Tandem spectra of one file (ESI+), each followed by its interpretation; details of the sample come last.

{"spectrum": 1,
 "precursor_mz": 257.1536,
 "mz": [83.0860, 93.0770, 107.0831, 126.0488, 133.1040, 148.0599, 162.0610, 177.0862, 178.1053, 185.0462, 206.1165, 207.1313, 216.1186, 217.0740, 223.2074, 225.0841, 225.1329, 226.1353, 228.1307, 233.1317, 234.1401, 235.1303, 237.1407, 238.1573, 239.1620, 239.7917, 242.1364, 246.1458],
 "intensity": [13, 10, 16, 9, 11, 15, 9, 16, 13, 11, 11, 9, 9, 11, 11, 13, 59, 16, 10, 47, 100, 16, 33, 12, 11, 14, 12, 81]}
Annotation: Fragments with one fitting formula: 83.0860 C6H11+. Eluted at 6.8 min.

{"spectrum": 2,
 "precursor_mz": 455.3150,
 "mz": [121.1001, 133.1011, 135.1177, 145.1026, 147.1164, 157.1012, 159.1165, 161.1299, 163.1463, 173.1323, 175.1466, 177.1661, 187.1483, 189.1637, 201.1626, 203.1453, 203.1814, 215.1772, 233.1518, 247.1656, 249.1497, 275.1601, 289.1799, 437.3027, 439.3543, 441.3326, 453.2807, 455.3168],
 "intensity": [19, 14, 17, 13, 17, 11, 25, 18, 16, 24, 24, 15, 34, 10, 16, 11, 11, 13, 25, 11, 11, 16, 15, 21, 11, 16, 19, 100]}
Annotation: Best ion formula, uncertain: C29H43O4+. Eluted at 6.8 min.

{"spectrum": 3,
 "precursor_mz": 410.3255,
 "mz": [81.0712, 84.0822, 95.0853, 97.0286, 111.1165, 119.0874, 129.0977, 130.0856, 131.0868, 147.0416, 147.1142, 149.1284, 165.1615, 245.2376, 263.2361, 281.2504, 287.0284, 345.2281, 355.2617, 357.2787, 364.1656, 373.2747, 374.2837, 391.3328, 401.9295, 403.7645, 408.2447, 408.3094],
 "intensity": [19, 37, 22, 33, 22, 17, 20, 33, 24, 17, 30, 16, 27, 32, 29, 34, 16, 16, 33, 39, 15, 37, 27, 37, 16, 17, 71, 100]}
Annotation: Best ion formula, uncertain: C24H44NO4+. Eluted at 6.8 min.

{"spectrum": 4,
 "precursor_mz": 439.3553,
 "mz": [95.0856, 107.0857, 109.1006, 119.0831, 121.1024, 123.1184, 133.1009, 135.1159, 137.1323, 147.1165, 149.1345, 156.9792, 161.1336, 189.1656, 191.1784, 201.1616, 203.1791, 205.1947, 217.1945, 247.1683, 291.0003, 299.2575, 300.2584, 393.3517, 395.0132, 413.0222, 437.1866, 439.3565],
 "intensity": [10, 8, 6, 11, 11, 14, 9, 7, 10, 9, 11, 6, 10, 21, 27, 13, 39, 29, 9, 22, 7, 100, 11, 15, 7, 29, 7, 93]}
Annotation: Composition C30H47O2+; not identified further. A better scan would help confirm this. Eluted at 6.9 min.

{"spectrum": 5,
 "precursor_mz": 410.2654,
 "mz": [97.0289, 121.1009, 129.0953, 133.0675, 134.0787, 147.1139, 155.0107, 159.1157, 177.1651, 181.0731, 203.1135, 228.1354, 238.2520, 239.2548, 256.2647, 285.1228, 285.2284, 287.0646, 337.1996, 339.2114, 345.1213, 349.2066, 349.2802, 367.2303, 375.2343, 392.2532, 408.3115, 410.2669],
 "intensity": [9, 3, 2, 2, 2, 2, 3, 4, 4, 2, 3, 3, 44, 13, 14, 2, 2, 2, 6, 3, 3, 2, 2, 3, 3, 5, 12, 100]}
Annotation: Best ion formula, uncertain: C19H41NO6P+. (p = 0.60). Eluted at 6.9 min.
Fragment ions: 97.0289 = C5H5O2+; 121.1009 = C9H13+; 155.0107 = C3H8O5P+; 159.1157 = C12H15+; 228.1354 = C8H23NO4P+; 238.2520 = C16H32N+; 256.2647 = C16H34NO+; 392.2532 = C19H39NO5P+; 410.2669 = C19H41NO6P+ precursor

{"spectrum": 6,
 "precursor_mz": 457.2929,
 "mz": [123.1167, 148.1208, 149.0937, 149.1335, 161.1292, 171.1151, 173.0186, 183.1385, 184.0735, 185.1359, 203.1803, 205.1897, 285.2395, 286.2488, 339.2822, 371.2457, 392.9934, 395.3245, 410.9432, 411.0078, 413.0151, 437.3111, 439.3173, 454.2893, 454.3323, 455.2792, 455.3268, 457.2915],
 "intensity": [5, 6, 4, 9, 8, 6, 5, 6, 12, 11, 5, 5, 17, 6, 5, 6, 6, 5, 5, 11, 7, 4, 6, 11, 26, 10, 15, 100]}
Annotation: Fragments with one fitting formula: 123.1167 C9H15+. Eluted at 6.9 min.

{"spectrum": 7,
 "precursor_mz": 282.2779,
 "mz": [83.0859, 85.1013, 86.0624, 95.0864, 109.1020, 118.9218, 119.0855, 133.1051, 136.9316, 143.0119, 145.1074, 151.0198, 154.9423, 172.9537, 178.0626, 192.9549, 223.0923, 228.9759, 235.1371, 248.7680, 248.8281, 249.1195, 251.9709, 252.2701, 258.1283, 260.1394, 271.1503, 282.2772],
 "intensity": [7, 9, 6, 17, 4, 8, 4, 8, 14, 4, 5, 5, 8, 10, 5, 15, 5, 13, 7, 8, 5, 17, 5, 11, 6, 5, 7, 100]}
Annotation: Best ion formula, uncertain: C18H36NO+. Eluted at 7.0 min.

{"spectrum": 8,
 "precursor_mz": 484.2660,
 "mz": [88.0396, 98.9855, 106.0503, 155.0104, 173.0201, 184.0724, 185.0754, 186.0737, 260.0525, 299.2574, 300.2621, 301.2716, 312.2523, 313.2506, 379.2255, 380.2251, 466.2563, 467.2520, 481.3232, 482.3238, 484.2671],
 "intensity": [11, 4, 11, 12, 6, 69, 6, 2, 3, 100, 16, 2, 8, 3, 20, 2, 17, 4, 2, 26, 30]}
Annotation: Tentatively the lipid LPS 15:0 (C21H42NO9P, [M+H]+). (p = 0.65). Eluted at 7.0 min.
Fragment ions: 88.0396 = C3H6NO2+; 106.0503 = C3H8NO3+; 155.0104 = C3H8O5P+; 173.0201 = C3H10O6P+; 184.0724 = C5H15NO4P+; 299.2574 = C18H35O3+; 312.2523 = C18H34NO3+; 379.2255 = C18H36O6P+; 466.2563 = C21H41NO8P+; 484.2671 = C21H43NO9P+ precursor

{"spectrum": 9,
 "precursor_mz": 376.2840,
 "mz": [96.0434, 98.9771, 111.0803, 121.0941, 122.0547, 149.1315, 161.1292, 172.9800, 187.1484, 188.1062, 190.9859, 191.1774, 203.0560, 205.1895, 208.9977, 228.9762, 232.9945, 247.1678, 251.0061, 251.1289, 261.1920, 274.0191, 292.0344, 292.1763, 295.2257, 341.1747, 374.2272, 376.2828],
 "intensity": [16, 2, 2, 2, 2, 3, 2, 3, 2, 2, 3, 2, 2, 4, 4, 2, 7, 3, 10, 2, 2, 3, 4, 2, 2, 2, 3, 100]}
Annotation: Best ion formula, uncertain: C23H38NO3+. Eluted at 7.0 min.

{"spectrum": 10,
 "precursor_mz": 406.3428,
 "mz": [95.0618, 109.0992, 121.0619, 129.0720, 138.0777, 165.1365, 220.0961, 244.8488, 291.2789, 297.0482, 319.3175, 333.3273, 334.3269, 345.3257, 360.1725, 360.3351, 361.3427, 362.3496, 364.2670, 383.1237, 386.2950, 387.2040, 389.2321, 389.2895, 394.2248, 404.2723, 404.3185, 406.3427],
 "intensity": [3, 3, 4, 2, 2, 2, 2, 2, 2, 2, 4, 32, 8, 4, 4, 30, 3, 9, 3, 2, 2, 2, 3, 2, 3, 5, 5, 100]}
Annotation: Likely formula C24H43N3O2 ([M+H]+, ion C24H44N3O2+). Class: Carboxylic acids and derivatives. A better scan would help confirm this. (p = 0.89). Eluted at 7.0 min.
Fragment ions: 291.2789 = C19H35N2+; 333.3273 = C22H41N2+; 345.3257 = C23H41N2+; 360.3351 = C23H42N3+; 361.3427 = C23H43N3+•; 406.3427 = C24H44N3O2+ precursor

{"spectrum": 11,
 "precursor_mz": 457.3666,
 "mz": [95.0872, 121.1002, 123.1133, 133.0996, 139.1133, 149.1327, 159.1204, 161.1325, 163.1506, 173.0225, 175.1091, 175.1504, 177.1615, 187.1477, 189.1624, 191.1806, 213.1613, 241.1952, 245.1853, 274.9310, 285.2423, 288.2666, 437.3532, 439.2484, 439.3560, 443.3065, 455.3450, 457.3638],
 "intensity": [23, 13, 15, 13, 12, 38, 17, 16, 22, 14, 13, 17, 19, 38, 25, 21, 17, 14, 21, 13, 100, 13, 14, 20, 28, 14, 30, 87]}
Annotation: Composition C30H49O3+; not identified further. Eluted at 7.0 min.

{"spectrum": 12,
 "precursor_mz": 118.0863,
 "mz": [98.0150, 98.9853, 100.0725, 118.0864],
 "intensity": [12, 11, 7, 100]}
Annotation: Best ion formula, uncertain: C5H12NO2+. Eluted at 7.0 min.

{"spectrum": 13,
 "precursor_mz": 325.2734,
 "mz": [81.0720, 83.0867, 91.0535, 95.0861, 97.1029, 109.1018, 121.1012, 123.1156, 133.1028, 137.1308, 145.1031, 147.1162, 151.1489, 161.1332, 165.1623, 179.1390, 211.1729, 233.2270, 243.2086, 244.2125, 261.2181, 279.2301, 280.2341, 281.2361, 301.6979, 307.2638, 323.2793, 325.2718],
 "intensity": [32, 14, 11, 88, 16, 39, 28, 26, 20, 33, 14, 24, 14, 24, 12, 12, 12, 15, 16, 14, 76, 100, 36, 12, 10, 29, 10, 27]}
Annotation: Composition C20H37O3+; not identified further. A better scan would help confirm this. (p = 0.96). Eluted at 7.1 min.
Fragment ions: 91.0535 = C7H7+; 95.0861 = C7H11+; 109.1018 = C8H13+; 121.1012 = C9H13+; 147.1162 = C11H15+; 151.1489 = C11H19+; 161.1332 = C12H17+; 233.2270 = C17H29+; 279.2301 = C18H31O2+; 307.2638 = C20H35O2+; 325.2718 = C20H37O3+ precursor

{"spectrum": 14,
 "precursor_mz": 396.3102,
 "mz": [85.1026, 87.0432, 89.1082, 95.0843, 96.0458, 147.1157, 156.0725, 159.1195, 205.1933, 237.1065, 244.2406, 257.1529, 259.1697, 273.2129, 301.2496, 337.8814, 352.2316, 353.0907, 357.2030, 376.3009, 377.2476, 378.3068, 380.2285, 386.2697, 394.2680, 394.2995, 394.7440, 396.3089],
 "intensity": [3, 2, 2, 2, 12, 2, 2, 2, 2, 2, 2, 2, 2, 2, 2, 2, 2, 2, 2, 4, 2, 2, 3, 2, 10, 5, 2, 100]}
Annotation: Best ion formula, uncertain: C23H42NO4+. A better scan would help confirm this. Eluted at 7.1 min.

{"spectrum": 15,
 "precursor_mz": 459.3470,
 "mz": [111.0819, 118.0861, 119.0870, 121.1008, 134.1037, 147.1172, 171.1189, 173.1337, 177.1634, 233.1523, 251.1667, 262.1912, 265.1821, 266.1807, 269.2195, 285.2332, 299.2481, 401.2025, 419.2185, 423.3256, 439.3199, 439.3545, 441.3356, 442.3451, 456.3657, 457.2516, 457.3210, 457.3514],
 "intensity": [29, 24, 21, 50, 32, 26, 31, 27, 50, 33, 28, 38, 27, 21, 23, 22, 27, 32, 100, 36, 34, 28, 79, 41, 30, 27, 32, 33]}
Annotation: Best ion formula, uncertain: C29H47O4+. Eluted at 7.1 min.

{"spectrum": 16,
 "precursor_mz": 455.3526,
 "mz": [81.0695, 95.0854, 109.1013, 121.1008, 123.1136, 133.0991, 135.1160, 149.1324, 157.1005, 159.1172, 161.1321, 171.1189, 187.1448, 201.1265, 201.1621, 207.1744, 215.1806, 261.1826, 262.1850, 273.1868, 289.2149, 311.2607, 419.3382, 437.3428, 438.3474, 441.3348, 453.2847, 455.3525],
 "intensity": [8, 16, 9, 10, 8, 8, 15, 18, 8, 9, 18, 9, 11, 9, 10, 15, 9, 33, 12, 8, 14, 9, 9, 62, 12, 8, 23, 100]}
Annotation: Likely formula C30H46O3 ([M+H]+, ion C30H47O3+). Class: Prenol lipids. (p = 0.70). Eluted at 7.1 min.
Fragment ions: 81.0695 = C6H9+; 95.0854 = C7H11+; 109.1013 = C8H13+; 121.1008 = C9H13+; 135.1160 = C10H15+; 149.1324 = C11H17+; 157.1005 = C12H13+; 159.1172 = C12H15+; 161.1321 = C12H17+; 201.1265 = C14H17O+; 207.1744 = C14H23O+; 289.2149 = C19H29O2+; 437.3428 = C30H45O2+; 441.3348 = C29H45O3+; 455.3525 = C30H47O3+ precursor

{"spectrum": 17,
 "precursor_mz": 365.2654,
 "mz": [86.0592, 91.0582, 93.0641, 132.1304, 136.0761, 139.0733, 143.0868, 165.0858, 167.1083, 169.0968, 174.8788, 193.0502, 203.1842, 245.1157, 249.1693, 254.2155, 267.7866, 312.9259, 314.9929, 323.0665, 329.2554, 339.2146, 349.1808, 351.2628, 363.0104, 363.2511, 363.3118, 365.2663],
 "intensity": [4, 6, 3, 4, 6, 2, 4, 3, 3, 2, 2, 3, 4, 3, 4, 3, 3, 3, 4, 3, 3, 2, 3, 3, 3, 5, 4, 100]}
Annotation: Best ion formula, uncertain: C20H38NaO4+. This ion alone may not settle the call. Eluted at 7.1 min.

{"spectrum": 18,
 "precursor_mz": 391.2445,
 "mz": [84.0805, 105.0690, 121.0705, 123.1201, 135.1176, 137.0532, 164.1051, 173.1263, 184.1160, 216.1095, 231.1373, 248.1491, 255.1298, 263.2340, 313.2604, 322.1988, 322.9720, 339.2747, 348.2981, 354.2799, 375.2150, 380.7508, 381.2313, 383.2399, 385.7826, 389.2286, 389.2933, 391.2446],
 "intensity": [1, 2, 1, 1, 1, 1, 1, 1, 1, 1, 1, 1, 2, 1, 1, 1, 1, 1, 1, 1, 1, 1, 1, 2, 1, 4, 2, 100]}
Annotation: Fragments with one fitting formula: 135.1176 C10H15+, 105.0690 C8H9+, 84.0805 C5H10N+. Possible markers: 84.0805 (lysine or pipecolate immonium). Eluted at 7.1 min.

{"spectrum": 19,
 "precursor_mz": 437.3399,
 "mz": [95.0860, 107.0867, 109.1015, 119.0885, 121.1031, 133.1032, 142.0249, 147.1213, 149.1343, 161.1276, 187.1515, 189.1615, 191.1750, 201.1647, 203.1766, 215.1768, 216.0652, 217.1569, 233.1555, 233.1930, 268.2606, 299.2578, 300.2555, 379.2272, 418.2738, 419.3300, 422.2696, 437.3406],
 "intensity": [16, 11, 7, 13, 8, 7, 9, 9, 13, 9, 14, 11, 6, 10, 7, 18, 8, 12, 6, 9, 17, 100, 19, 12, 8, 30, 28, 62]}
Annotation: Best ion formula, uncertain: C30H45O2+. Some main peaks are unassigned, so the spectrum may be mixed. Eluted at 7.1 min.

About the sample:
Source: Mus musculus
Acquired on: maXis
Genotype: wild type
Antibiotics: none
Time: 6 months
Extract: ethanol-water (9:1)
Strain: C57Bl/6
Material: feces
Treatment: normal chow diet
Method: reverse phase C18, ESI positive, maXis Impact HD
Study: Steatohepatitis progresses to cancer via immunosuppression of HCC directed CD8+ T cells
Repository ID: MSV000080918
